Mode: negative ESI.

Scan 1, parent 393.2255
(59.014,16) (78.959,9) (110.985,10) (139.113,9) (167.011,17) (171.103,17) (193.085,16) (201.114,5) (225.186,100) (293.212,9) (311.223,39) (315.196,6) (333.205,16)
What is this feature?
Precursor loses C2H4O2 to 333.205. By mass alone: 139.113 C9H15O-, 59.014 C2H3O2-. Formula: undetermined. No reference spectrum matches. CE 27.5.

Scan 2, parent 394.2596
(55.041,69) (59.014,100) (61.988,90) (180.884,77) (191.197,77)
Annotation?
The ion is C22H36NO5-. CE 27.5.

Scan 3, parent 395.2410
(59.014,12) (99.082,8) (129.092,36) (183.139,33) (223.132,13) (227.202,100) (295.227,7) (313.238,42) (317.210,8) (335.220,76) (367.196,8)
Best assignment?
Precursor loses C2H4O2 to 335.220. By mass alone: 129.092 C7H13O2-, 99.082 C6H11O-, 59.014 C2H3O2-. Formula: undetermined. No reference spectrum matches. CE 27.5.

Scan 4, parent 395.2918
(58.030,13)[C2H4NO-] (65.920,1) (70.030,17)[C3H4NO-] (96.009,19)[C4H2NO2-] (109.131,2) (113.036,8)[C4H5N2O2-] (114.020,24)[C4H4NO3-] (131.046,15)[C4H7N2O3-] (227.202,32)[C14H27O2-] (280.265,20)[C18H34NO-] (306.280,3)[C20H36NO-] (377.281,26)[C22H37N2O3-] (395.292,100)[C22H39N2O4- precursor]
What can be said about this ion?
Likely the lipid FA 18:1 amide of asparagine (C22H40N2O4, [M-H]-). Estimated probability 0.85. CE 27.5.

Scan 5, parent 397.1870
(59.014,45)[C2H3O2-] (80.965,14) (87.045,7)[C4H7O2-] (123.082,2)[C8H11O-] (201.092,2)[C13H13O2-] (231.138,3)[C15H19O2-] (245.154,20)[C16H21O2-] (259.170,2)[C17H23O2-] (271.135,2)[C17H19O3-] (275.166,6)[C17H23O3-] (287.164,8)[C18H23O3-] (305.176,4)[C18H25O4-] (319.192,2)[C19H27O4-] (337.203,5) (361.168,4) (397.186,100)[C20H29O8- precursor]
Annotation?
Ion formula probably C20H29O8-. Estimated probability 0.69. CE 27.5.

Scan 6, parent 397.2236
(59.014,100)[C2H3O2-] (337.202,22)[C19H29O5-] (397.221,6)[C21H33O7- precursor]
What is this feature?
Ion formula probably C21H33O7-. Estimated probability 0.86. CE 27.5.

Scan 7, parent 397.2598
(59.014,100)[C2H3O2-] (397.261,6)[C22H37O6- precursor]
Annotation?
Ion C22H37O6-, likely [M-H]- of C22H38O6; structure open. Estimated probability 0.79. CE 27.5.

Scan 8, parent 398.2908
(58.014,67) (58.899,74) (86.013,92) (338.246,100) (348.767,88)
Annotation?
Ion formula probably C22H40NO5-. Much of the strong signal is not assigned to this ion. CE 27.5.

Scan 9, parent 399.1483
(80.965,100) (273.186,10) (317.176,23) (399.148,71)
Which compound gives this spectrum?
Ranked ion formulas (unconfirmed): C19H27O7S- (score 0.87, explains 96%). Top candidate: [M-H]- of C19H28O7S. Under C19H27O7S-: peaks explained: 317.176 C19H25O4-, 273.186 C18H25O2-, 80.965 HO3S-. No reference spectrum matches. CE 27.5.

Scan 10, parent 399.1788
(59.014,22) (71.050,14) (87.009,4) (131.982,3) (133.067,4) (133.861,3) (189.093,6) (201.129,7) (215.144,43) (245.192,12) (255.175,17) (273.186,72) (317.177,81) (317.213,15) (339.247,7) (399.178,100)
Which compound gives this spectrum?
By mass alone: 71.050 C4H7O-, 59.014 C2H3O2-. Formula: undetermined. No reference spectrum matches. CE 27.5.

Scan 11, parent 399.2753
(52.924,12) (59.014,100)[C2H3O2-] (114.107,14) (125.097,20)[C8H13O-] (137.097,14)[C9H13O-] (170.834,14) (174.169,16) (209.119,73)[C12H17O3-] (301.217,55)[C20H29O2-] (307.191,86) (339.248,25) (381.228,53)
What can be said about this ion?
Ion formula probably C22H39O6-. Estimated probability 0.75. CE 27.5.

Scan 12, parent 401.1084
(59.014,37)[C2H3O2-] (71.014,32)[C3H3O2-] (75.009,9)[C2H3O3-] (85.029,12)[C4H5O2-] (89.024,49)[C3H5O3-] (95.014,5)[C5H3O2-] (99.009,6)[C4H3O3-] (101.024,15)[C4H5O3-] (107.050,11)[C7H7O-] (113.024,30)[C5H5O3-] (119.035,15)[C4H7O4-] (133.029,4)[C8H5O2-] (151.040,13)[C8H7O3-] (179.056,9)[C6H11O6-] (249.062,13)[C9H13O8-] (267.072,19)[C9H15O9-] (341.109,91) (401.108,100)[C17H21O11- precursor]
What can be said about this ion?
Ion C17H21O11-, likely [M-H]- of C17H22O11; structure open. Estimated probability 0.94. CE 27.5.

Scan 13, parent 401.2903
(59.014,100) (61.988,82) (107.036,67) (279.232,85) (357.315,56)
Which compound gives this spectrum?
The ion is C22H41O6-. CE 27.5.

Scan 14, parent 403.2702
(59.014,100)[C2H3O2-]
Identity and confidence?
Ion C21H39O7-, likely [M-H]- of C21H40O7; structure open. Estimated probability 0.70. CE 27.5.

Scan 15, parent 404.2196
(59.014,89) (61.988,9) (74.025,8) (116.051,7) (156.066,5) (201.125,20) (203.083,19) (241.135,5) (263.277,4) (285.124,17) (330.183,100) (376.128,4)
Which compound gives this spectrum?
By mass alone: 116.051 C8H6N-, 74.025 C2H4NO2-, 59.014 C2H3O2-. Ranked ion formulas (unconfirmed): C21H30N3O5- (score 0.27, explains 82%). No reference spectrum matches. CE 27.5.

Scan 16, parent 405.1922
(59.014,100)[C2H3O2-] (253.160,9)[C18H21O-]
What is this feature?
Ion C22H29O7-, likely [M-H]- of C22H30O7; structure open. Estimated probability 0.80. CE 27.5.
Ranked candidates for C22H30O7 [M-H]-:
  C=C1C(=O)C23CC1CC(O)C2C1(COC(C)=O)C(CCC(C)(C)C1CO)OC3=O (0.14)
  Maoyecrystal E, C=C1C(=O)C23CC1CC(O)C2C1(COC3=O)C(OC(C)=O)CCC(C)(C)C1CO (0.03)
  something else (0.83)

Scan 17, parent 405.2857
(59.014,100)[C2H3O2-]
Best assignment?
Ion formula probably C21H41O7-. Estimated probability 0.84. CE 27.5.

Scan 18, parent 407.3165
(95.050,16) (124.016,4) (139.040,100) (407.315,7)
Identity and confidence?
By mass alone: 139.040 C7H7O3-, 95.050 C6H7O-. Formula: undetermined. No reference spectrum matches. CE 27.5.

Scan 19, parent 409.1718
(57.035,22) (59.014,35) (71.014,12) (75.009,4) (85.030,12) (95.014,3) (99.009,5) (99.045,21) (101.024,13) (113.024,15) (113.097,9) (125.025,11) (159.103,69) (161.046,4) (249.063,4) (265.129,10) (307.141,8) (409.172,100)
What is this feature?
Ranked ion formulas (unconfirmed): C17H29O11- (score 0.88, explains 92%). Under C17H29O11-: peaks explained: 307.141 C13H23O8-, 265.129 C11H21O7-, 161.046 C6H9O5-, 159.103 C8H15O3-, 125.025 C6H5O3-, 113.097 C7H13O-, 113.024 C5H5O3-, 101.024 C4H5O3-, 99.045 C5H7O2-, 99.009 C4H3O3-, 95.014 C5H3O2-, 85.030 C4H5O2-, 75.009 C2H3O3-, 71.014 C3H3O2-, 59.014 C2H3O2-, 57.035 C3H5O-. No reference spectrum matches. CE 27.5.

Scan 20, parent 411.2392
(59.014,100)[C2H3O2-] (351.217,5)[C20H31O5-] (411.238,8)[C22H35O7- precursor]
Annotation?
Ion C22H35O7-, likely [M-H]- of C22H36O7; structure open. Class: Prenol lipids. Estimated probability 0.84. CE 27.5.

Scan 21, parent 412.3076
(59.014,54)[C2H3O2-] (261.223,9)[C18H29O-] (279.234,12)[C18H31O2-] (304.265,31)[C20H34NO-] (320.260,21)[C20H34NO2-] (352.286,100)[C21H38NO3-]
What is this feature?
Ion formula probably C23H42NO5-. Estimated probability 0.83. CE 27.5.

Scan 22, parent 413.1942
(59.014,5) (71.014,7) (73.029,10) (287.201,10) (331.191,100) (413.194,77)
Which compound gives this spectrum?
By mass alone: 73.029 C3H5O2-, 71.014 C3H3O2-. Formula: undetermined. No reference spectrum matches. CE 27.5.

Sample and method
Source given for the study: Oryza sativa
Mass spectrometer: Q Exactive
Data set: Reference metabolome of Oryza sativa, several tissues, redundant spectra removed
